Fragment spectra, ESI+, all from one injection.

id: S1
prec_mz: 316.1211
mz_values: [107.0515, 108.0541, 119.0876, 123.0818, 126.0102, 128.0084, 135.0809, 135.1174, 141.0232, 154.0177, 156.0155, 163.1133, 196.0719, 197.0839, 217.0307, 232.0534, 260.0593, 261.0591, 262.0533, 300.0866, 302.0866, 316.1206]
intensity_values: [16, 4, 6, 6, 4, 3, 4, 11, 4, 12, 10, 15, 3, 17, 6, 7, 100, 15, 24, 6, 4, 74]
Likely Bumetrizole, Cc1cc(-n2nc3ccc(Cl)cc3n2)c(O)c(C(C)(C)C)c1 (C17H18ClN3O, [M+H]+). It comes off at 8.2 min.
Chance of each structure for C17H18ClN3O [M+H]+: Bumetrizole, Cc1cc(-n2nc3ccc(Cl)cc3n2)c(O)c(C(C)(C)C)c1 (87%); other (13%)
Fragment ions: 123.0818: C8H11O+; 135.1174: C10H15+; 154.0177: C6H5ClN3+ (*n1nc2ccc(Cl)cc2n1); 163.1133: C11H15O+ (*c1cc(C)cc(C(C)(C)C)c1O); 197.0839: C10H14ClN2+; 232.0534: C13H11ClNO+; 260.0593: C13H11ClN3O+ (*c1cc(C)cc(-n2nc3ccc(Cl)cc3n2)c1O); 316.1206: C17H19ClN3O+ (precursor)

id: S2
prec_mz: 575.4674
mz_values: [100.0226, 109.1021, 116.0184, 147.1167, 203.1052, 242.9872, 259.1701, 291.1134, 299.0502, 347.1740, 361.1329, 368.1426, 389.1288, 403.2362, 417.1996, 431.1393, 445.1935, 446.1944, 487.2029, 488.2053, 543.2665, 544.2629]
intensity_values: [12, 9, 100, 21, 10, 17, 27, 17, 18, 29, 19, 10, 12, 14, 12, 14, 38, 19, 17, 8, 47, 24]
Tentative composition C36H63O5+. A better scan would help confirm this. Some main peaks are unassigned, so the spectrum may be mixed. It comes off at 8.2 min.

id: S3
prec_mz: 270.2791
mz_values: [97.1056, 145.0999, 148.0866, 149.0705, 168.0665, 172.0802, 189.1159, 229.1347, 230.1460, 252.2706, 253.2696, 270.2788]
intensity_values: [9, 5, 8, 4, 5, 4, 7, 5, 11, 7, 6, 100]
Tentative composition C17H36NO+. It comes off at 8.2 min.

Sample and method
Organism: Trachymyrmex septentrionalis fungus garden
Mass spectrometer: maXis
Extract: dichloromethane:methanol 2:1
Material: fungus garden
Method: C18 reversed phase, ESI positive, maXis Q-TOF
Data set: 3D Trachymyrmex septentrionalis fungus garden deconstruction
